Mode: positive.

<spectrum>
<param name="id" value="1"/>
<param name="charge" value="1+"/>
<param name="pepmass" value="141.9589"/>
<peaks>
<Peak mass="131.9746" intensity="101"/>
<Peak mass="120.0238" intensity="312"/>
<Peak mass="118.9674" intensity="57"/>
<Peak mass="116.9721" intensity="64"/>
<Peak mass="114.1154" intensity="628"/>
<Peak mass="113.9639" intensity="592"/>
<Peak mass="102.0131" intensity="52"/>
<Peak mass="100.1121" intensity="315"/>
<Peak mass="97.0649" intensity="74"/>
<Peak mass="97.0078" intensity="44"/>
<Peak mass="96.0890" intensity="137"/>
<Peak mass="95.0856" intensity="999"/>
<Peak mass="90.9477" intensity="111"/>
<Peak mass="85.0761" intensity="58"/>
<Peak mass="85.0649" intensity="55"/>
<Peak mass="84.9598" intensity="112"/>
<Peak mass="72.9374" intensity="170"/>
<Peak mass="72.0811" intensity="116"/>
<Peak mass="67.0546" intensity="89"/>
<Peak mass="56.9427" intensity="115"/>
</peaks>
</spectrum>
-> Probably not a sample metabolite as such: iron adduct ion, FeC3H4NO2+. This scan alone may not settle the call. Confidence 0.95. Observed at 2.5 min.

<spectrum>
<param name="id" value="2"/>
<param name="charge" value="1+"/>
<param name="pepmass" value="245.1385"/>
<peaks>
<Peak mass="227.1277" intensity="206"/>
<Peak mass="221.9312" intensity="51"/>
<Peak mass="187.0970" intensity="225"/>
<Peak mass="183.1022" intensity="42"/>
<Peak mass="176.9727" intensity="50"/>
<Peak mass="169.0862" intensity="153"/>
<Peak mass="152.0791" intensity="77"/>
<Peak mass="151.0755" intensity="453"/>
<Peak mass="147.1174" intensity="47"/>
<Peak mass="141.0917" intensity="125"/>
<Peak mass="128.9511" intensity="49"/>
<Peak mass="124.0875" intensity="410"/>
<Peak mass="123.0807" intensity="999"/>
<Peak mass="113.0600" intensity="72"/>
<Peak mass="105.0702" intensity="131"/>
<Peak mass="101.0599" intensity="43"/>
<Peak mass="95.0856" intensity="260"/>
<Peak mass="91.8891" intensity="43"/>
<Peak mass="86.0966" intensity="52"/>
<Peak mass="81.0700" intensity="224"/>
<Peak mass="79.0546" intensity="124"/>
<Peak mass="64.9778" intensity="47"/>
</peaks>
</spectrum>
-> Ion C12H21O5+, likely [M+H]+ of C12H20O5; structure open. Confidence 0.70. Observed at 2.5 min.
Annotated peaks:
  227.1277 C12H19O4+ loss of H2O
  187.0970 C9H15O4+ loss of C3H6O
  183.1022 C10H15O3+ loss of C2H6O2
  169.0862 C9H13O3+ loss of C3H8O2
  151.0755 C9H11O2+ loss of C3H10O3
  147.1174 C11H15+ loss of CH6O5
  141.0917 C8H13O2+
  123.0807 C8H11O+
  113.0600 C6H9O2+
  105.0702 C8H9+
  101.0599 C5H9O2+
  95.0856 C7H11+
  81.0700 C6H9+
  79.0546 C6H7+

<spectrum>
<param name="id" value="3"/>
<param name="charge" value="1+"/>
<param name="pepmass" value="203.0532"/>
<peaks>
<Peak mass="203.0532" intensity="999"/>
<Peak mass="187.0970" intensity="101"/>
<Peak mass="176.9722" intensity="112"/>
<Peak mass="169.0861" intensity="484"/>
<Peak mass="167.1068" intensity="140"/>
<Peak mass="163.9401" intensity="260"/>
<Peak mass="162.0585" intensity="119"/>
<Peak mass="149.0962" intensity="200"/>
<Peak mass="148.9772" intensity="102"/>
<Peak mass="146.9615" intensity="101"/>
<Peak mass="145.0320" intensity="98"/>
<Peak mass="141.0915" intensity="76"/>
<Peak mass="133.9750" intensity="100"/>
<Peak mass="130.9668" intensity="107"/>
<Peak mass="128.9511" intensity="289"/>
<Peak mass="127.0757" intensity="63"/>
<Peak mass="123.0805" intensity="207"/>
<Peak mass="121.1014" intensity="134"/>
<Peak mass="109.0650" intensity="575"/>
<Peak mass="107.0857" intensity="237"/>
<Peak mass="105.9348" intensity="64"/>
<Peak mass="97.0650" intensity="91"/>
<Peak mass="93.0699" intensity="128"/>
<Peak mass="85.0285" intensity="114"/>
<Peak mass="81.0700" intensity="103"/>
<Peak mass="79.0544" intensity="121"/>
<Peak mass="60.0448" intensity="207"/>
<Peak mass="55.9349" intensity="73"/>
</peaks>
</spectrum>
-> Fragments with one fitting formula: 85.0285 C4H5O2+, 79.0544 C6H7+, 60.0448 C2H6NO+. No formula scored well. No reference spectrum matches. Observed at 2.5 min.

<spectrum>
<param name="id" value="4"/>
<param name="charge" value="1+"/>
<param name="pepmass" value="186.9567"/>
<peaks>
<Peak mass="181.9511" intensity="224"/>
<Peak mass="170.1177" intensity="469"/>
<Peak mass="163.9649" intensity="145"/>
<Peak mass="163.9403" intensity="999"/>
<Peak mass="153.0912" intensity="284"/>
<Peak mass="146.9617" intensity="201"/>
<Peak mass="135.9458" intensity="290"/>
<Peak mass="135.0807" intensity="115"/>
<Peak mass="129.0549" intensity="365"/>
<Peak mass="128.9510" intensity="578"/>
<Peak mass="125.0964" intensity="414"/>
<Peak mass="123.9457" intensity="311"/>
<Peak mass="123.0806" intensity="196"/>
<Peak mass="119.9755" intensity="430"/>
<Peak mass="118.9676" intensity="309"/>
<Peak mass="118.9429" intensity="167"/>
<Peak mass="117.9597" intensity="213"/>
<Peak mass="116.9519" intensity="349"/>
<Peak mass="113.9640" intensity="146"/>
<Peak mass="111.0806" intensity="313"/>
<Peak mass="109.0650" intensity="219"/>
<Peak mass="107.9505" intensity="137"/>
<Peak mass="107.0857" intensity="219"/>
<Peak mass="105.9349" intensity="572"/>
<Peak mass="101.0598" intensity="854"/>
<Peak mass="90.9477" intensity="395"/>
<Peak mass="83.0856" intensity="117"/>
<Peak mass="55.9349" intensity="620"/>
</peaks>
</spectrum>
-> Reads as inorganic or metal-containing ion. Confidence 0.80. Observed at 2.5 min.

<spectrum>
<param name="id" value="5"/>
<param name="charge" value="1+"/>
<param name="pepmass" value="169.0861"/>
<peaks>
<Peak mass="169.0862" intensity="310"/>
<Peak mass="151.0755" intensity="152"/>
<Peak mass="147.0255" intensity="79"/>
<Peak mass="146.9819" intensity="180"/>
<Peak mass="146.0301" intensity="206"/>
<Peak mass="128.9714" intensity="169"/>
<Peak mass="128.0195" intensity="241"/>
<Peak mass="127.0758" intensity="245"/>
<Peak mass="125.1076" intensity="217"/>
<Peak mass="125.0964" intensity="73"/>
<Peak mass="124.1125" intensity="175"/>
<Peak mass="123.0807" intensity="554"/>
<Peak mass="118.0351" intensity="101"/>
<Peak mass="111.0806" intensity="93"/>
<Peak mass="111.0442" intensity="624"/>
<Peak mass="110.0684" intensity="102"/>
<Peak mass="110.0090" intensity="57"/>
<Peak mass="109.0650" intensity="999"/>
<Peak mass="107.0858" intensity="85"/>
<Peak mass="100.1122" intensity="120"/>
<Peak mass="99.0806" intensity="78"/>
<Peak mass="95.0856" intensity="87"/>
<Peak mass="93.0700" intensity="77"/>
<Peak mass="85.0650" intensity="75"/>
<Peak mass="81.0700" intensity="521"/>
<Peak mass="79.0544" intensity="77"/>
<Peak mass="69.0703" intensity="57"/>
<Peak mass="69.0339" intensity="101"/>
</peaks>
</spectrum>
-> Ion C9H13O3+, likely [M+H]+ of C9H12O3; structure open. Confidence 0.86. Observed at 2.4 min.
Annotated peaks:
  169.0862 precursor
  151.0755 C9H11O2+ loss of H2O
  127.0758 C7H11O2+ loss of C2H2O
  125.0964 C8H13O+ loss of CO2
  123.0807 C8H11O+ loss of CH2O2
  111.0806 C7H11O+ loss of C2H2O2
  111.0442 C6H7O2+ loss of C3H6O
  109.0650 C7H9O+ loss of C2H4O2
  107.0858 C8H11+ loss of CH2O3
  99.0806 C6H11O+ loss of C3H2O2
  95.0856 C7H11+ loss of C2H2O3
  93.0700 C7H9+ loss of C2H4O3
  85.0650 C5H9O+ loss of C4H4O2
  81.0700 C6H9+ loss of C3H4O3
  79.0544 C6H7+ loss of C3H6O3
  69.0703 C5H9+
  69.0339 C4H5O+

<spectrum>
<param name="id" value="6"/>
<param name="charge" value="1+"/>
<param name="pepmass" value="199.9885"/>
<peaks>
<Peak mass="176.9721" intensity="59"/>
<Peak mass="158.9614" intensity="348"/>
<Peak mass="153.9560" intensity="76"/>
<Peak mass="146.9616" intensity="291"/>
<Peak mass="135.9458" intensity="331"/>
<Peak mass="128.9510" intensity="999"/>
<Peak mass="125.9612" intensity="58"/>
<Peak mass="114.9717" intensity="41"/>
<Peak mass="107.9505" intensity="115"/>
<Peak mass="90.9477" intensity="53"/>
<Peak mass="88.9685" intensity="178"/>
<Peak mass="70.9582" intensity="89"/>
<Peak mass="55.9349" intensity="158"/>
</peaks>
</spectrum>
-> Reads as inorganic or metal-containing ion. Confidence 0.80. Observed at 2.5 min.

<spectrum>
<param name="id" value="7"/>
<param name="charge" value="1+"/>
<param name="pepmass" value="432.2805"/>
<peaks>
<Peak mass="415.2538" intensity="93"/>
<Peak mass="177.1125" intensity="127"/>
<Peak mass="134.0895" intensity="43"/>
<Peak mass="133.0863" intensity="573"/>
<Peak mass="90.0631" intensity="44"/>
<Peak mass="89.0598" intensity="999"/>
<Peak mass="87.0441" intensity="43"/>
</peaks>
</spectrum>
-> Likely Nonaethylene glycol, OCCOCCOCCOCCOCCOCCOCCOCCOCCO (C18H38O10, [M+NH4]+). Class: Organooxygen compounds. Confidence 0.88. Observed at 2.5 min.
Annotated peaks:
  415.2538 C18H39O10+ loss of NH3
  177.1125 C8H17O4+
  133.0863 C6H13O3+
  89.0598 C4H9O2+
  87.0441 C4H7O2+
Candidates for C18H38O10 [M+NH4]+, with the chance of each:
  Nonaethylene glycol, OCCOCCOCCOCCOCCOCCOCCOCCOCCO: 0.88
  other: 0.12

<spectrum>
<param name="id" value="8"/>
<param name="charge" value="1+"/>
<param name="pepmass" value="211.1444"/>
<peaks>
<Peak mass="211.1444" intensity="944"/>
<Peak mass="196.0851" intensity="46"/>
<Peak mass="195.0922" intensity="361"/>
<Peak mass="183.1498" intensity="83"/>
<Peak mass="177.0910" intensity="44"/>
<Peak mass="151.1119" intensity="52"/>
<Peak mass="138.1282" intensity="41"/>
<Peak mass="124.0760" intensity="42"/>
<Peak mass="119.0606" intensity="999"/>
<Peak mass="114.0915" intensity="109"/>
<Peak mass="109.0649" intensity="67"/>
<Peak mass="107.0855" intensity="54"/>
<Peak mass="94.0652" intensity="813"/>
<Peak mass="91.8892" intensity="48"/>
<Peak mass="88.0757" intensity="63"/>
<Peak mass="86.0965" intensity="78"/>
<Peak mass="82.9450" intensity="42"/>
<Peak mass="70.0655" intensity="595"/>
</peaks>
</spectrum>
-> Ion C11H19N2O2+, likely [M+H]+ of C11H18N2O2; structure open. Class: Carboxylic acids and derivatives. Confidence 0.94. Observed at 2.5 min.
Annotated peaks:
  211.1444 precursor
  183.1498 C10H19N2O+ loss of CO
  151.1119 C10H15O+ loss of CH4N2O
  138.1282 C9H16N+ loss of C2H3NO2
  124.0760 C7H10NO+ loss of C4H9NO
  114.0915 C6H12NO+ loss of C5H7NO
  109.0649 C7H9O+
  107.0855 C8H11+
  94.0652 C6H8N+
  88.0757 C4H10NO+
  86.0965 C5H12N+
  70.0655 C4H8N+
Candidates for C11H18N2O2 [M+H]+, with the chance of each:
  Cyclo(proline-leucine), CC(C)CC1NC(=O)C2CCCN2C1=O: 0.30
  other: 0.70

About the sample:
Organism: Homo sapiens
MS platform: Q Exactive
Study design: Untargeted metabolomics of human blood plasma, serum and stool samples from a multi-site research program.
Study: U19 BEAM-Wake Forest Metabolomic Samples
